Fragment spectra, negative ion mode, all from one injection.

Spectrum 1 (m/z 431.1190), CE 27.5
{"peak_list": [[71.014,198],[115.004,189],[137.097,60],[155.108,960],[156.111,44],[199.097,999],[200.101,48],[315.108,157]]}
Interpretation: By mass alone: 155.108 C9H15O2-, 137.097 C9H13O-, 115.004 C4H3O4-, 71.014 C3H3O2-. No formula scored well. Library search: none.

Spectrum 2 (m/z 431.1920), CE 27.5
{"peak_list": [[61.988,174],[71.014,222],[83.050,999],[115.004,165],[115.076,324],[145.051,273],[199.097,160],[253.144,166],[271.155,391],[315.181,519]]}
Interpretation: Best ion formula, uncertain: C20H31O10-.
Peak formulas, by exact mass: 71.014 C3H3O2- | 83.050 C5H7O- | 115.004 C4H3O4- | 115.076 C6H11O2- | 145.051 C6H9O4- | 199.097 C10H15O4- | 253.144 C14H21O4-

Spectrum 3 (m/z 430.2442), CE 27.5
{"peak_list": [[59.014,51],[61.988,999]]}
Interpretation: By mass alone: 59.014 C2H3O2-. Candidate ion formulas, none certain: C21H36NO8- (score 0.86, explains 83%). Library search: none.

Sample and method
Species named by the depositors: Solanum nigrum
Acquired on: Q Exactive
Data set: Reference metabolome of Solanum nigrum, several tissues, redundant spectra removed
